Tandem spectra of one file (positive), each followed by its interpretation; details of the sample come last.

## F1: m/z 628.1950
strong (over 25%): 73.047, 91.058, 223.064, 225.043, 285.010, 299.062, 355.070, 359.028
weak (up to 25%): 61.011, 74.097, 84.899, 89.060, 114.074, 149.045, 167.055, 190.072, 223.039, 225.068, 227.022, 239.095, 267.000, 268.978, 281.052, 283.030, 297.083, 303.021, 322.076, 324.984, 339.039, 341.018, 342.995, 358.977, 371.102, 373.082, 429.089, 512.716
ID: Likely siloxane background ion. Estimated probability 0.95. Observed at 11.1 min.

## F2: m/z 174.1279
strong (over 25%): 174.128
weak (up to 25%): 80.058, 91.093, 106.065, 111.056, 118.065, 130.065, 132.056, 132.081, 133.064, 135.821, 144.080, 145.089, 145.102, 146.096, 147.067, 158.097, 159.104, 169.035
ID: [M+H]+ of C12H15N, probably 2,2,4-Trimethyl-1,2-dihydroquinoline, CC1=CC(C)(C)Nc2ccccc21. Estimated probability 0.84. Observed at 11.2 min.
Fragment ions: 106.065 = C7H8N+ loss of C5H8 | 118.065 = C8H8N+ loss of C4H8 | 130.065 = C9H8N+ loss of C3H8 | 132.081 = C9H10N+ loss of C3H6 | 144.080 = C10H10N+ loss of C2H6 | 145.089 = C10H11N+• | 145.102 = C11H13+ loss of CH3N | 146.096 = C10H12N+ loss of C2H4 | 158.097 = C11H12N+ loss of CH4 | 159.104 = C11H13N+• | 174.128 = precursor
Structure candidates for C12H15N [M+H]+, most likely first: 2,2,4-Trimethyl-1,2-dihydroquinoline, CC1=CC(C)(C)Nc2ccccc21 (0.84) | something else (0.16)

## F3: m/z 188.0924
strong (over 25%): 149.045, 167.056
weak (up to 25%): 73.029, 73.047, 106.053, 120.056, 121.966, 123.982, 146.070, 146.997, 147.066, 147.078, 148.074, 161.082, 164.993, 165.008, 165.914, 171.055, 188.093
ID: Likely siloxane background ion. Estimated probability 0.95. Observed at 11.2 min.

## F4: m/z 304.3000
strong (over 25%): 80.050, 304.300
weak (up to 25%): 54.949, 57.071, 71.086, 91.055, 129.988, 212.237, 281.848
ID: [M]+ of C21H38N; probably Cetylpyridinium, CCCCCCCCCCCCCCCC[n+]1ccccc1 or a near isomer. Estimated probability 0.90. Observed at 11.3 min.
Fragment ions: 57.071 = C4H9+ | 71.086 = C5H11+ | 80.050 = C5H6N+ | 91.055 = C7H7+ | 212.237 = C14H30N+ loss of C7H8 | 304.300 = precursor
Structure candidates for C21H38N [M]+, most likely first: Cetylpyridinium, CCCCCCCCCCCCCCCC[n+]1ccccc1 (0.90) | something else (0.10)

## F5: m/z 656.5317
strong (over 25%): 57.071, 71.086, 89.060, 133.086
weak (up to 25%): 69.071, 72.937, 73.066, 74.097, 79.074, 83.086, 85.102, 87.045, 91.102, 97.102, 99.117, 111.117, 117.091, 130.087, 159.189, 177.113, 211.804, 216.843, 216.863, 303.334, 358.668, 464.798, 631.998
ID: [M+NH4]+ of C34H70O10; probably CCCCCCCCCCCCCCCCOCCOCCOCCOCCOCCOCCOCCOCCOCCO or a near isomer. Estimated probability 0.70. Observed at 11.3 min.
Fragment ions: 57.071 = C4H9+ | 71.086 = C5H11+ | 73.066 = C4H9O+ | 83.086 = C6H11+ | 85.102 = C6H13+ | 87.045 = C4H7O2+ | 97.102 = C7H13+ | 117.091 = C6H13O2+
Structure candidates for C34H70O10 [M+NH4]+, most likely first: CCCCCCCCCCCCCCCCOCCOCCOCCOCCOCCOCCOCCOCCOCCO (0.70) | something else (0.30)

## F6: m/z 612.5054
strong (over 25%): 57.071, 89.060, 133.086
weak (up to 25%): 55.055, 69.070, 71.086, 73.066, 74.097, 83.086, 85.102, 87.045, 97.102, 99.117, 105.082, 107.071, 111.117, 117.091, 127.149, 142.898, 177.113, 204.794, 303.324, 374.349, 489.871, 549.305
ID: [M+NH4]+ of C32H66O9; a weak lead is CCCCCCCCCCCCOCCOCCOCCOCCOCCOCCOCCOCCOCCCC or something close to it. Likely class: Organooxygen compounds. Estimated probability 0.65. Observed at 11.3 min.
Fragment ions: 57.071 = C4H9+ | 69.070 = C5H9+ | 71.086 = C5H11+ | 73.066 = C4H9O+ | 83.086 = C6H11+ | 85.102 = C6H13+ | 117.091 = C6H13O2+
Structure candidates for C32H66O9 [M+NH4]+, most likely first: CCCCCCCCCCCCOCCOCCOCCOCCOCCOCCOCCOCCOCCCC (0.65) | CCCCCCCCCCCCCCCCOCCOCCOCCOCCOCCOCCOCCOCCO (0.04) | something else (0.31)

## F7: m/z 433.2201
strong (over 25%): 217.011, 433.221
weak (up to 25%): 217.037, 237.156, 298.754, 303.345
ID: Likely formula C22H34O7 ([M+Na]+, ion C22H34NaO7+). Observed at 11.3 min.

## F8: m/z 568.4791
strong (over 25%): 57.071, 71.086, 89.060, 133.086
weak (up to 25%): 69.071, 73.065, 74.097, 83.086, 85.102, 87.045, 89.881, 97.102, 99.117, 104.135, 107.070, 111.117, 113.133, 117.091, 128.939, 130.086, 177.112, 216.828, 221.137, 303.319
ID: [M+NH4]+ of C30H62O8; a weak lead is CCCCCCCCCCCCCCCCOCCOCCOCCOCCOCCOCCOCCO or something close to it. Likely class: Organooxygen compounds. Estimated probability 0.66. Observed at 11.3 min.
Fragment ions: 57.071 = C4H9+ | 71.086 = C5H11+ | 73.065 = C4H9O+ | 83.086 = C6H11+ | 85.102 = C6H13+
Structure candidates for C30H62O8 [M+NH4]+, most likely first: CCCCCCCCCCCCCCCCOCCOCCOCCOCCOCCOCCOCCO (0.66) | something else (0.34)

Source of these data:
Mass spectrometer: Q Exactive HF
Preparation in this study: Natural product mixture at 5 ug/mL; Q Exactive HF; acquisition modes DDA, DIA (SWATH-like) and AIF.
Dose: 5 ug/mL
Run type: standard
Method: data-dependent acquisition (DDA), Q Exactive HF
Material: mixture of natural product standards
Study: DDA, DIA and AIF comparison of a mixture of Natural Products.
